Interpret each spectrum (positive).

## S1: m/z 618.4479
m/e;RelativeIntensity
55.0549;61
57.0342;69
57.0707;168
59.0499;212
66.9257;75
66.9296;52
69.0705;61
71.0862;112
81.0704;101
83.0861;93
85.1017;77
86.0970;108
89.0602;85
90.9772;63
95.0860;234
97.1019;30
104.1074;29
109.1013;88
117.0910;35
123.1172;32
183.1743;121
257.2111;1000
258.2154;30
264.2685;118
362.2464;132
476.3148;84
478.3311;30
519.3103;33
A weak lead: PE O-28:2, C33H64NO7P, [M+H]+. Estimated probability 0.66. Retention time: 3867 s.
Peak formulas, by exact mass: 55.0549: C4H7+; 57.0342: C3H5O+; 57.0707: C4H9+; 59.0499: C3H7O+; 69.0705: C5H9+; 71.0862: C5H11+; 81.0704: C6H9+; 83.0861: C6H11+; 85.1017: C6H13+; 86.0970: C5H12N+; 95.0860: C7H11+; 109.1013: C8H13+; 183.1743: C12H23O+; 257.2111: C15H29O3+; 264.2685: C18H34N+; 362.2464: C18H37NO4P+; 476.3148: C24H47NO6P+

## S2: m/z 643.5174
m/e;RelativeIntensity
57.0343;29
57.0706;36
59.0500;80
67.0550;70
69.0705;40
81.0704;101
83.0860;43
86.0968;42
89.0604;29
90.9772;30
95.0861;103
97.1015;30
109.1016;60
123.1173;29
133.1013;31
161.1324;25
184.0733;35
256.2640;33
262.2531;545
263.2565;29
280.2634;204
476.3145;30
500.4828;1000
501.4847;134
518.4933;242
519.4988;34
Tentatively CCCCCCCCCC=CCCC=CC(O)C(COP(=O)(O)CCN)NC(=O)CCCCCCCCCCCCCCC or a related isomer (C36H71N2O5P, [M+H]+). Likely class: Sphingolipids. Estimated probability 0.52. Retention time: 3870 s.
Ranked candidates for C36H71N2O5P [M+H]+: CCCCCCCCCC=CCCC=CC(O)C(COP(=O)(O)CCN)NC(=O)CCCCCCCCCCCCCCC (0.28); none of these (0.72)
Peak formulas, by exact mass: 59.0500: C3H7O+; 67.0550: C5H7+; 69.0705: C5H9+; 81.0704: C6H9+; 83.0860: C6H11+; 86.0968: C5H12N+; 95.0861: C7H11+; 109.1016: C8H13+; 262.2531: C18H32N+; 500.4828: C34H62NO+; 518.4933: C34H64NO2+

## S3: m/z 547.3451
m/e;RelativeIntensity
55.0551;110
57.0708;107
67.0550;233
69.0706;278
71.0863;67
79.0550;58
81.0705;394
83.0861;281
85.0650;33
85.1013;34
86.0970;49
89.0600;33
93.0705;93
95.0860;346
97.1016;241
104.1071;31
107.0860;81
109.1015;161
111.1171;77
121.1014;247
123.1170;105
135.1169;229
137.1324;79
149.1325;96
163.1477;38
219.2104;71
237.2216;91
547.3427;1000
Low-mass fragments fit 149.1325 C11H17+, 137.1324 C10H17+, 135.1169 C10H15+, 123.1170 C9H15+, 121.1014 C9H13+, 111.1171 C8H15+, 109.1015 C8H13+, 107.0860 C8H11+, 104.1071 C5H14NO+, 97.1016 C7H13+, 95.0860 C7H11+, 93.0705 C7H9+, 89.0600 C4H9O2+, 86.0970 C5H12N+, 85.1013 C6H13+, 85.0650 C5H9O+, 83.0861 C6H11+, 81.0705 C6H9+, 79.0550 C6H7+, 71.0863 C5H11+, 69.0706 C5H9+, 67.0550 C5H7+. Retention time: 3871 s.

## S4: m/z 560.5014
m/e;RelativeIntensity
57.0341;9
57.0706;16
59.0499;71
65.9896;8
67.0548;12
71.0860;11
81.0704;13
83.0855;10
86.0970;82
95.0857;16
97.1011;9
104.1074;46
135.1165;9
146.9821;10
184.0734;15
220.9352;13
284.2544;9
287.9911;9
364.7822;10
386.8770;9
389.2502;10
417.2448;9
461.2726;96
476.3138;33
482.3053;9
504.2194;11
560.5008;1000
Ion formula C34H67NNaO3+; adduct and structure open. This ion alone may not settle the call. Estimated probability 0.98. Retention time: 3871 s.
Peak formulas, by exact mass: 57.0341: C3H5O+; 57.0706: C4H9+; 59.0499: C3H7O+; 67.0548: C5H7+; 71.0860: C5H11+; 81.0704: C6H9+; 83.0855: C6H11+; 86.0970: C5H12N+; 95.0857: C7H11+; 97.1011: C7H13+; 104.1074: C5H14NO+; 135.1165: C10H15+; 560.5008: C34H67NNaO3+ (precursor)

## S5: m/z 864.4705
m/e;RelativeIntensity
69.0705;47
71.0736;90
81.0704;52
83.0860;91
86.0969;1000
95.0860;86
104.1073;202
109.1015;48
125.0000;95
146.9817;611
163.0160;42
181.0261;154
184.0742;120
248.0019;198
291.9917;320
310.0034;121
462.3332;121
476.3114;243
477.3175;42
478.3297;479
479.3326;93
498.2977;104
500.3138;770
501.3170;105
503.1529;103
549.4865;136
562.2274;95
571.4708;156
Low-mass fragments fit 104.1073 C5H14NO+, 95.0860 C7H11+, 86.0969 C5H12N+, 83.0860 C6H11+, 81.0704 C6H9+. Commonly read as 104.1073 (choline), though other structures fit. Retention time: 3873 s.

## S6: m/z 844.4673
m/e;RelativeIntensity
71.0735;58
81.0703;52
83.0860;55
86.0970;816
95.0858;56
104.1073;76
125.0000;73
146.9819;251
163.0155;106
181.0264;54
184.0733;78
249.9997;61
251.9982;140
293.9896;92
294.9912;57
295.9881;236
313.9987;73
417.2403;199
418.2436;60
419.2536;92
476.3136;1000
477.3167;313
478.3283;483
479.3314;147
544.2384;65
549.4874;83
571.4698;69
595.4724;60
Low-mass fragments fit 104.1073 C5H14NO+, 95.0858 C7H11+, 86.0970 C5H12N+, 83.0860 C6H11+, 81.0703 C6H9+. Retention time: 3874 s.

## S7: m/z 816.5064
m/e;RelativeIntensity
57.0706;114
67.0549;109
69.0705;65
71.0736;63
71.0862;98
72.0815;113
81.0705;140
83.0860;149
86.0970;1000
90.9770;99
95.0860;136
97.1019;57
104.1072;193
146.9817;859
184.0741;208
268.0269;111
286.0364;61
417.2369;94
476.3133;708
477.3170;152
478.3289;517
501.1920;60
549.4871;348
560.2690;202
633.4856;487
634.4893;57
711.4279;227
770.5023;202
Mass differences fit CH2O2 to 770.5023. Low-mass fragments fit 104.1072 C5H14NO+, 97.1019 C7H13+, 95.0860 C7H11+, 86.0970 C5H12N+, 83.0860 C6H11+, 81.0705 C6H9+, 72.0815 C4H10N+, 71.0862 C5H11+, 69.0705 C5H9+, 67.0549 C5H7+. Commonly read as 104.1072 (choline), though other structures fit. Retention time: 3875 s.

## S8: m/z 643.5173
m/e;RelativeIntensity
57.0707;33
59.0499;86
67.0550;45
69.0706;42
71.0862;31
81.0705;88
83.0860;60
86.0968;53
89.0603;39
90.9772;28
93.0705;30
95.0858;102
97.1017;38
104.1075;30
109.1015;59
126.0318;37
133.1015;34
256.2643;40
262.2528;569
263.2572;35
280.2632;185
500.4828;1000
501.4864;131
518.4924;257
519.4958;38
Tentatively CCCCCCCCCC=CCCC=CC(O)C(COP(=O)(O)CCN)NC(=O)CCCCCCCCCCCCCCC or a related isomer (C36H71N2O5P, [M+H]+). Likely class: Sphingolipids. Estimated probability 0.52. Retention time: 3877 s.
Ranked candidates for C36H71N2O5P [M+H]+: CCCCCCCCCC=CCCC=CC(O)C(COP(=O)(O)CCN)NC(=O)CCCCCCCCCCCCCCC (0.28); none of these (0.72)
Peak formulas, by exact mass: 59.0499: C3H7O+; 67.0550: C5H7+; 69.0706: C5H9+; 81.0705: C6H9+; 83.0860: C6H11+; 86.0968: C5H12N+; 95.0858: C7H11+; 109.1015: C8H13+; 256.2643: C16H34NO+; 262.2528: C18H32N+; 500.4828: C34H62NO+

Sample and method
Organism or sample type: Vulcanidas insolatus
Instrument: Q Exactive
Preparation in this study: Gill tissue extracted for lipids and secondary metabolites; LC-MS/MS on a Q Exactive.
Sample metadata: material: gill tissue
Title: Bathymodiolus comp
Keywords: metabolomics
MassIVE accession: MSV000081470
